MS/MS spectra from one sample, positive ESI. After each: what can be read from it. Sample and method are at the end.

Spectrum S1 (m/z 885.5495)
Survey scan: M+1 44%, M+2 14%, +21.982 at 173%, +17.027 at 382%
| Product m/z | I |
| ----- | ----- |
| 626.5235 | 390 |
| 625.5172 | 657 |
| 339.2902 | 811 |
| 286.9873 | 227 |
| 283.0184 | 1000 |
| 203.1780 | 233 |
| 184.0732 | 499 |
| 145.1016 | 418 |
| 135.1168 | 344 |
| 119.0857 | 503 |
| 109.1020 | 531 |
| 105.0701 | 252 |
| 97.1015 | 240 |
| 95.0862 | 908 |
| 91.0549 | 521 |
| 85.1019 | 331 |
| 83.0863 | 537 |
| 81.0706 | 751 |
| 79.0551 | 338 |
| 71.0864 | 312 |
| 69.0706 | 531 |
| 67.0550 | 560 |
Small ions: 145.1016 C11H13+, 119.0857 C9H11+, 109.1020 C8H13+, 105.0701 C8H9+, 97.1015 C7H13+, 95.0862 C7H11+, 91.0549 C7H7+, 85.1019 C6H13+, 83.0863 C6H11+, 81.0706 C6H9+, 79.0551 C6H7+, 71.0864 C5H11+, 69.0706 C5H9+, 67.0550 C5H7+. Commonly read as 91.0549 (benzyl or tropylium), though other structures fit. Formula: undetermined. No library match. Retention 8.7 min. Energy setting: 30.

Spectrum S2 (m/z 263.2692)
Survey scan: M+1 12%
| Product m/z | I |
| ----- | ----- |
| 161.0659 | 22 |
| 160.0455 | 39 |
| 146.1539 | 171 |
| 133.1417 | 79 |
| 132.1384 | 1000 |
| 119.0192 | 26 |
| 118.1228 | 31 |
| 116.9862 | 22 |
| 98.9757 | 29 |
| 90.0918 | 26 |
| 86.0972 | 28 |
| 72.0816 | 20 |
Ion C14H35N2O2+, likely [2M+H]+ of C7H17NO; structure open. Class: Organonitrogen compounds. This ion alone may not settle the call. Confidence 0.73. Retention 8.8 min. Energy setting: 30.
Peak assignments: 146.1539 C8H20NO+ | 132.1384 C7H18NO+

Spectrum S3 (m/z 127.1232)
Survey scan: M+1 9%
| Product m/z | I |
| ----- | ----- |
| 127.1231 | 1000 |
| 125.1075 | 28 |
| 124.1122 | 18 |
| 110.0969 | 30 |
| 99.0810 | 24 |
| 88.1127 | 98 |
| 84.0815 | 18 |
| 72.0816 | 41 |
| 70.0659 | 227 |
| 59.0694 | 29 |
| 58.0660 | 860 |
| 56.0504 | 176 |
Ion C7H15N2+, likely [M+H]+ of C7H14N2; structure open. Confidence 0.71. Retention 8.6 min. Energy setting: 30.
Peak assignments: 127.1231 C7H15N2+ precursor | 88.1127 C5H14N+ loss of C2HN | 72.0816 C4H10N+ loss of C3H5N | 70.0659 C4H8N+ loss of C3H7N | 58.0660 C3H8N+ loss of C4H7N | 56.0504 C3H6N+ loss of C4H9N

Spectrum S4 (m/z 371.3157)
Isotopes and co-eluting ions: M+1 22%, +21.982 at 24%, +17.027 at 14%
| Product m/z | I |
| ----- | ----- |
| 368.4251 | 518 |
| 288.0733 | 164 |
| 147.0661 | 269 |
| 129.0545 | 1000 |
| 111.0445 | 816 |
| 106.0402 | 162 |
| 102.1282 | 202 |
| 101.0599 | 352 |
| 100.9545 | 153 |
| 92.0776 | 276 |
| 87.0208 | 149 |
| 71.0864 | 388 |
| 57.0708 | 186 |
[M+H]+ of C22H42O4, probably Di(2-ethylhexyl) adipate, CCCCC(CC)COC(=O)CCCCC(=O)OCC(CC)CCCC. Class: Fatty Acyls. Confidence 0.78. Retention 8.6 min. Energy setting: 30.
Candidates for C22H42O4 [M+H]+, with the chance of each: Di(2-ethylhexyl) adipate, CCCCC(CC)COC(=O)CCCCC(=O)OCC(CC)CCCC: 78% | Dioctyl adipate, CCCCCCCCOC(=O)CCCCC(=O)OCCCCCCCC: 5% | not listed: 17%
Peak assignments: 147.0661 C6H11O4+ | 129.0545 C6H9O3+ | 111.0445 C6H7O2+ | 101.0599 C5H9O2+ | 71.0864 C5H11+ | 57.0708 C4H9+

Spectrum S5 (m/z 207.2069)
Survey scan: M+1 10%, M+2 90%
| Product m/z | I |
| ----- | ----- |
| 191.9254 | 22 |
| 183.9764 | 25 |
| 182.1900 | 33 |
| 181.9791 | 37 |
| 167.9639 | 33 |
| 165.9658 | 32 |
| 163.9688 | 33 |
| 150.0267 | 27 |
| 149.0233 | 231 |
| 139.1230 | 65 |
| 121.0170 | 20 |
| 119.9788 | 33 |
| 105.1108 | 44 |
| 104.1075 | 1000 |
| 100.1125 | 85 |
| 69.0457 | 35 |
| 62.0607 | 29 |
The ion at 104.1075 would be the monomer if this is a proton-bound dimer. Small ions: 104.1075 C5H14NO+. Commonly read as 104.1075 (choline), though other structures fit. Formula: undetermined. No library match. Retention 8.6 min. Energy setting: 30.

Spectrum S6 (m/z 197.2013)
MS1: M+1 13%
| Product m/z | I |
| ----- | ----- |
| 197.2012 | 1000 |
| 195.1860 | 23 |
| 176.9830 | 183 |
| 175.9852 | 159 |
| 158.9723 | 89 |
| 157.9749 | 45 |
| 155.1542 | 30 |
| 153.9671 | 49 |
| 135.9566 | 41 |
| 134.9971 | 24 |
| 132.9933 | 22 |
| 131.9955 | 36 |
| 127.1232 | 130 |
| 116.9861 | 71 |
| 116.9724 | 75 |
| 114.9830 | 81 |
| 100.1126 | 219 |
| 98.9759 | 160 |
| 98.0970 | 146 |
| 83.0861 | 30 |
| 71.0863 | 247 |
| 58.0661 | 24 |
Tentative composition C12H25N2+. This spectrum alone may not be enough to confirm it. Retention 8.8 min. Energy setting: 30.

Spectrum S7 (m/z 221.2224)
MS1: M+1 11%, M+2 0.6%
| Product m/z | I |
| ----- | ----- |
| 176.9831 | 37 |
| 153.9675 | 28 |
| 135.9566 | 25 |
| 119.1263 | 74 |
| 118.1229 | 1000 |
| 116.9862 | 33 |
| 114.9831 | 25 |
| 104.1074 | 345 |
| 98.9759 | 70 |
Small ions: 118.1229 C6H16NO+, 104.1074 C5H14NO+. Commonly read as 104.1074 (choline), though other structures fit. Formula: undetermined. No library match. Retention 8.8 min. Energy setting: 30.

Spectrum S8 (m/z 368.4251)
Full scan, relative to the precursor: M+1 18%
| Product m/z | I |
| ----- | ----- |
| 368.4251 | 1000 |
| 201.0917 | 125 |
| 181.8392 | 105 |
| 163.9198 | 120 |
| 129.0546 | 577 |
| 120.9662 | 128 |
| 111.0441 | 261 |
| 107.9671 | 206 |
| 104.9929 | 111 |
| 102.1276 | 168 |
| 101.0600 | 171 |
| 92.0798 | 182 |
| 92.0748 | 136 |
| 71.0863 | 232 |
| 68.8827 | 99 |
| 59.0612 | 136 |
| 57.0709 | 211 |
Small ions: 111.0441 C6H7O2+, 102.1276 C6H16N+, 101.0600 C5H9O2+, 71.0863 C5H11+, 59.0612 C2H7N2+. Formula: undetermined. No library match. Retention 8.8 min. Energy setting: 30.

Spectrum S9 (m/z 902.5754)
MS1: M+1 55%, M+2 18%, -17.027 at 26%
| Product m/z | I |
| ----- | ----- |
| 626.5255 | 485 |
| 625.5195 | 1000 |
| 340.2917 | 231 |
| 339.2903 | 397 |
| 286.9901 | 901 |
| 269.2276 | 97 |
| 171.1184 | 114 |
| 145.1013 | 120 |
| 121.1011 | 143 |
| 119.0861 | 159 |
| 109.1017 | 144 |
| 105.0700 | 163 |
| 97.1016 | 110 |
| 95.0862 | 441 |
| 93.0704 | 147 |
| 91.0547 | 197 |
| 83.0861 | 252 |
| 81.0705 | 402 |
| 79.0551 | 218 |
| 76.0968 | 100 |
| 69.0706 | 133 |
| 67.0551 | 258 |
Ion formula C47H85NO13P+; adduct and structure open. Class: Glycerophospholipids. A better scan would help confirm this. Confidence 0.94. Retention 8.7 min. Energy setting: 30.
Peak assignments: 339.2903 C21H39O3+ | 269.2276 C20H29+ | 171.1184 C13H15+ | 145.1013 C11H13+ | 121.1011 C9H13+ | 119.0861 C9H11+ | 109.1017 C8H13+ | 105.0700 C8H9+ | 97.1016 C7H13+ | 95.0862 C7H11+ | 93.0704 C7H9+ | 91.0547 C7H7+ | 83.0861 C6H11+ | 81.0705 C6H9+ | 79.0551 C6H7+ | 69.0706 C5H9+ | 67.0551 C5H7+

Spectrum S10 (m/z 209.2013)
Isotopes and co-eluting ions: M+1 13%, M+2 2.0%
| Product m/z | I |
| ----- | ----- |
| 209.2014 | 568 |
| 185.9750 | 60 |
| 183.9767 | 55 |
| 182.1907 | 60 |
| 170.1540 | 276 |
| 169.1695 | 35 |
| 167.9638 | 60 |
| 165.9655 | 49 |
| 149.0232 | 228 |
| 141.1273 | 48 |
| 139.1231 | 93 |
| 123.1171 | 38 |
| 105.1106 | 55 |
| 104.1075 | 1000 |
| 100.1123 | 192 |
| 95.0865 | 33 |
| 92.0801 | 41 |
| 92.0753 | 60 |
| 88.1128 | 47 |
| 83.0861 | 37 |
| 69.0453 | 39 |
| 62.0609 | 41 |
Tentative composition C13H25N2+. This spectrum alone may not be enough to confirm it. Some main peaks are unassigned, so the spectrum may be mixed. Retention 8.8 min. Energy setting: 30.

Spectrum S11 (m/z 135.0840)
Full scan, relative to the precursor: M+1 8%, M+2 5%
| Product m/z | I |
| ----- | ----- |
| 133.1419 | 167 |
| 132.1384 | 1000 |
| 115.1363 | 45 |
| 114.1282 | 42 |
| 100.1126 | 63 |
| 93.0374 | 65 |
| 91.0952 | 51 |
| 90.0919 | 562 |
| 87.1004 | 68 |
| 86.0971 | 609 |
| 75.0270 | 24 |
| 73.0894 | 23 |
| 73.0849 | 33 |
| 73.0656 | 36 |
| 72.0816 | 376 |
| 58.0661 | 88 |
Small ions: 72.0816 C4H10N+. Formula: undetermined. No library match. Retention 8.6 min. Energy setting: 30.

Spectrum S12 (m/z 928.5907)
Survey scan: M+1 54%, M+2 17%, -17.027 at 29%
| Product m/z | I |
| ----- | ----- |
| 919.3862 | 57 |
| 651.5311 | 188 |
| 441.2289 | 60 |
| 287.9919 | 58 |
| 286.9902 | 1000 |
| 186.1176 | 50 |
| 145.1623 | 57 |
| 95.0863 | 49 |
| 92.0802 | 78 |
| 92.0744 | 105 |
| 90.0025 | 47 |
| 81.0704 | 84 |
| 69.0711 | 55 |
Probably PI 40:6, C49H83O13P, as [M+NH4]+. This ion alone may not settle the call. Confidence 0.76. Retention 8.8 min. Energy setting: 30.
Peak assignments: 441.2289 C26H33O6+ | 95.0863 C7H11+ | 81.0704 C6H9+ | 69.0711 C5H9+

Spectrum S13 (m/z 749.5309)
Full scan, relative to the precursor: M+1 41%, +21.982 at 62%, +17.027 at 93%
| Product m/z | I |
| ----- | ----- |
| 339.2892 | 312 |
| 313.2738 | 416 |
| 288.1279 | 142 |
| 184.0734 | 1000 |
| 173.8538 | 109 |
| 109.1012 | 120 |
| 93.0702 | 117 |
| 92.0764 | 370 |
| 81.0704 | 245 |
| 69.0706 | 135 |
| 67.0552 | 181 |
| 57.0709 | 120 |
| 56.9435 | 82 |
Small ions: 109.1012 C8H13+, 93.0702 C7H9+, 81.0704 C6H9+, 69.0706 C5H9+. Formula: undetermined. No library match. Retention 8.7 min. Energy setting: 30.

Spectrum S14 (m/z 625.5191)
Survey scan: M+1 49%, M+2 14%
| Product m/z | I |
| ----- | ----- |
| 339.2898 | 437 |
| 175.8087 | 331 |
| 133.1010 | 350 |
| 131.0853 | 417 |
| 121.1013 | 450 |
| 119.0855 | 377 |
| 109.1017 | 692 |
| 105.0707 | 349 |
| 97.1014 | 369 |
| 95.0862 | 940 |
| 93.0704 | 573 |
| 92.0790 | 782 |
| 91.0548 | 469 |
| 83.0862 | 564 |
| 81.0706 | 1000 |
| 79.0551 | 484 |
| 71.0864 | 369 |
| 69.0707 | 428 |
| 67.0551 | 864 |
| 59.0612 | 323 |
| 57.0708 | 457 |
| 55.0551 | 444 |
Ion C41H69O4+, likely [M+H-H2O]+ of C41H70O5; structure open. Class: Glycerolipids. Confidence 0.87. Retention 8.7 min. Energy setting: 30.
Peak assignments: 339.2898 C21H39O3+ | 133.1010 C10H13+ | 131.0853 C10H11+ | 121.1013 C9H13+ | 119.0855 C9H11+ | 109.1017 C8H13+ | 105.0707 C8H9+ | 97.1014 C7H13+ | 95.0862 C7H11+ | 93.0704 C7H9+ | 91.0548 C7H7+ | 83.0862 C6H11+ | 81.0706 C6H9+ | 79.0551 C6H7+ | 71.0864 C5H11+ | 69.0707 C5H9+ | 67.0551 C5H7+ | 57.0708 C4H9+ | 55.0551 C4H7+

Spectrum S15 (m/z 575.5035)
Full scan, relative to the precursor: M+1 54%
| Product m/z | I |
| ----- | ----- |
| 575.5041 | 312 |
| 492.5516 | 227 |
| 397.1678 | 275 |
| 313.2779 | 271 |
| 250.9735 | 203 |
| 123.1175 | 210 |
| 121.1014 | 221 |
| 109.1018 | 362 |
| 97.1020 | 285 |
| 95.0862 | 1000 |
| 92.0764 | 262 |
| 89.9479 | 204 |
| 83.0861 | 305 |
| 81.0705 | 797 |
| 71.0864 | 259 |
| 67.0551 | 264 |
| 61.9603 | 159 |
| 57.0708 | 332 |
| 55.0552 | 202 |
Ion C37H67O4+, likely [M+H-H2O]+ of C37H68O5; structure open. Confidence 0.77. Retention 8.8 min. Energy setting: 30.
Peak assignments: 575.5041 C37H67O4+ precursor | 123.1175 C9H15+ | 121.1014 C9H13+ | 109.1018 C8H13+ | 97.1020 C7H13+ | 95.0862 C7H11+ | 83.0861 C6H11+ | 81.0705 C6H9+ | 71.0864 C5H11+ | 67.0551 C5H7+ | 57.0708 C4H9+ | 55.0552 C4H7+

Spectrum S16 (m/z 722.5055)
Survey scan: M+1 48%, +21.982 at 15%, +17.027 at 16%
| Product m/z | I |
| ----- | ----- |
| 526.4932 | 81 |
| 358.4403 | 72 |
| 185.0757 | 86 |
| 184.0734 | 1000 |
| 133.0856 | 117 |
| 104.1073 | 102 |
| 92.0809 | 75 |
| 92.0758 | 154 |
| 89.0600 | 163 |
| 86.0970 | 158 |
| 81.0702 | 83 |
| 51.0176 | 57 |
Small ions: 104.1073 C5H14NO+, 89.0600 C4H9O2+, 86.0970 C5H12N+, 81.0702 C6H9+. Commonly read as 89.0600 (polyethylene glycol unit), though other structures fit. Formula: undetermined. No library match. Retention 8.7 min. Energy setting: 30.

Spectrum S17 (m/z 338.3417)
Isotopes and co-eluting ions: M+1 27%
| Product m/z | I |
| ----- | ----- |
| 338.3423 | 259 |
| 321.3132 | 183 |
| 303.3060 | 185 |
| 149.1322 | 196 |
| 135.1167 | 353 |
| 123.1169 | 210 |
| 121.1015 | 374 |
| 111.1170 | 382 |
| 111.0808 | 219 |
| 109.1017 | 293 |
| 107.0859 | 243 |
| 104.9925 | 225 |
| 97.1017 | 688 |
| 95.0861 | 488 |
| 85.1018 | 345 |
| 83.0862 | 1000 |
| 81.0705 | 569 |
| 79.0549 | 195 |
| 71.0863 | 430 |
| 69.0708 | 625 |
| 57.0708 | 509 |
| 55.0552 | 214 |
Probably FA 22:1 amide, C22H43NO, as [M+H]+. Confidence 0.83. Retention 8.8 min. Energy setting: 30.
Peak assignments: 338.3423 C22H44NO+ precursor | 303.3060 C22H39+ loss of H2O + NH3 | 149.1322 C11H17+ | 135.1167 C10H15+ | 123.1169 C9H15+ | 121.1015 C9H13+ | 111.1170 C8H15+ | 111.0808 C7H11O+ | 109.1017 C8H13+ | 107.0859 C8H11+ | 97.1017 C7H13+ | 95.0861 C7H11+ | 85.1018 C6H13+ | 83.0862 C6H11+ | 81.0705 C6H9+ | 79.0549 C6H7+ | 71.0863 C5H11+ | 69.0708 C5H9+ | 57.0708 C4H9+ | 55.0552 C4H7+

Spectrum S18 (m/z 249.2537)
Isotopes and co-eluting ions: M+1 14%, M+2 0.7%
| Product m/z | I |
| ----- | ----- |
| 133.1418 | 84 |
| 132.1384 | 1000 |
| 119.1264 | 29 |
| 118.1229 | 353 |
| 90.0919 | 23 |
Small ions: 132.1384 C7H18NO+, 118.1229 C6H16NO+. Formula: undetermined. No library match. Retention 8.8 min. Energy setting: 30.

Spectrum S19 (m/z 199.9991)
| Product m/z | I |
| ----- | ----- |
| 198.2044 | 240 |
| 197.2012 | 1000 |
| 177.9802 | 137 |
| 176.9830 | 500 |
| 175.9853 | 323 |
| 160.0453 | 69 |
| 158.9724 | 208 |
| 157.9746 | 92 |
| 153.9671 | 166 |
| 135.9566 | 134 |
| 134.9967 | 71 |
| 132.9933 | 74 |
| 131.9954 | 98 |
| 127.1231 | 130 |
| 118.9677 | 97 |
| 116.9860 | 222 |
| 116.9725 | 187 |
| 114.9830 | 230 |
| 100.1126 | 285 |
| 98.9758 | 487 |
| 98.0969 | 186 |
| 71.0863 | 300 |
Formula: undetermined. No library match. The spectrum may be mixed. Retention 8.9 min. Energy setting: 30.

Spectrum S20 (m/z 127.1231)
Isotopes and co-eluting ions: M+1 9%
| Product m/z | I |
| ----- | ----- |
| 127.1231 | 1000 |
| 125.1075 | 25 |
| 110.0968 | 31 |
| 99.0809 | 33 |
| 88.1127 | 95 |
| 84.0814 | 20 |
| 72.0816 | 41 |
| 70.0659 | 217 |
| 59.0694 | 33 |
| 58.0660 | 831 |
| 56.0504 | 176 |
Ion C7H15N2+, likely [M+H]+ of C7H14N2; structure open. Confidence 0.71. Retention 8.8 min. Energy setting: 30.
Peak assignments: 127.1231 C7H15N2+ precursor | 88.1127 C5H14N+ loss of C2HN | 72.0816 C4H10N+ loss of C3H5N | 70.0659 C4H8N+ loss of C3H7N | 58.0660 C3H8N+ loss of C4H7N | 56.0504 C3H6N+ loss of C4H9N

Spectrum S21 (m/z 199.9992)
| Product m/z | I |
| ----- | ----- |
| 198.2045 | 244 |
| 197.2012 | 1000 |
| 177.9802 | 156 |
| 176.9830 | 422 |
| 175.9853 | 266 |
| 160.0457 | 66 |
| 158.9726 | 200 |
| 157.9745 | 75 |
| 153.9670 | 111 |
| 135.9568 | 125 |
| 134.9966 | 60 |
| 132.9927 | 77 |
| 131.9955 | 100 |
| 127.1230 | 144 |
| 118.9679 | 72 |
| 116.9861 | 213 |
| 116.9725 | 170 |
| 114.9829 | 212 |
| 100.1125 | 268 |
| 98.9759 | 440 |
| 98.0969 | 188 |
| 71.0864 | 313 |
Formula: undetermined. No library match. The spectrum may be mixed. Retention 8.7 min. Energy setting: 30.

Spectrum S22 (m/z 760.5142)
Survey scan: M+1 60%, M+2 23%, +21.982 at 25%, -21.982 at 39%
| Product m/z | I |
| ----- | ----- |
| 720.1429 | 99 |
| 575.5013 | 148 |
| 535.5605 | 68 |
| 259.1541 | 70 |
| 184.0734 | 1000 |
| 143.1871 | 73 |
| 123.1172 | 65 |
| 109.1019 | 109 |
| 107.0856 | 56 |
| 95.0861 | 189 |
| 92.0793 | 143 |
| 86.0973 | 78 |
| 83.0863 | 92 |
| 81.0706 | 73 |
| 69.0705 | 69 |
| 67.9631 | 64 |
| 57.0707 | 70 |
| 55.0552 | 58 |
Ion C40H75NO10P+, likely [M+H]+ of C40H74NO10P; structure open. Class: Glycerophospholipids. A better scan would help confirm this. Confidence 0.89. Retention 8.7 min. Energy setting: 30.
Peak assignments: 184.0734 C5H15NO4P+ | 123.1172 C9H15+ | 109.1019 C8H13+ | 107.0856 C8H11+ | 95.0861 C7H11+ | 86.0973 C5H12N+ | 83.0863 C6H11+ | 81.0706 C6H9+ | 69.0705 C5H9+ | 57.0707 C4H9+ | 55.0552 C4H7+

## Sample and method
Organism: Homo sapiens
Mass spectrometer: Thermo Q Exactive Orbitrap
This injection: material: cultured cells; strain: THP1; genotype: IFITM3 overexpression; chromatography: Reversed phase; ACQUITY UPLC HSS T3 (150 x 2.1mm,1.8um); group: THP1 Oe-IFITM3
Project: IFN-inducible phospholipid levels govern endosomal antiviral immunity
